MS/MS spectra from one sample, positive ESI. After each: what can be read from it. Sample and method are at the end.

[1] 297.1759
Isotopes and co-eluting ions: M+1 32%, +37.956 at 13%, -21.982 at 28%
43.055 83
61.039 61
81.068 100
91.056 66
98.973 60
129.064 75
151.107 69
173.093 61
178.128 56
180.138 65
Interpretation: Ranked ion formulas (unconfirmed): C13H26N2NaO4+ (score 0.09, explains 76%). Low-mass fragments fit 43.055 C3H7+. RT = 9.6 min Energy setting: 20.

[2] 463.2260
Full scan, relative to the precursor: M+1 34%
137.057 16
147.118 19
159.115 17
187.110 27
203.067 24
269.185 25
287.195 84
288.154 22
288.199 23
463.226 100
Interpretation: Best ion formula, uncertain: C25H35O8+. This scan alone may not settle the call. RT = 9.6 min Energy setting: 20.

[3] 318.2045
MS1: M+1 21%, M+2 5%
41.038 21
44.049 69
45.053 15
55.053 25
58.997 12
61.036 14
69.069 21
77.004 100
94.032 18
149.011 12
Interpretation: Best ion formula, uncertain: C19H28NO3+. RT = 9.6 min Energy setting: 20.
Fragment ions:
  m/z 69.069 C5H9+
  m/z 55.053 C4H7+
  m/z 44.049 C2H6N+
  m/z 41.038 C3H5+

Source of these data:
Species: Homo sapiens
Mass spectrometer: Bruker TIMS tof MS
Study design: Evaluates filter aided sample preparation (FASP) as a way to isolate both protein and metabolite fractions from one urine sample. Metabolite profiles of FASP filtrate and FASP residue (concentrate) are compared with untreated raw urine by LC-MS.
Material: urine
Extract: untreated raw urine
Sample metadata: sample source: Urine; factor: Metabolite peak Area
Project: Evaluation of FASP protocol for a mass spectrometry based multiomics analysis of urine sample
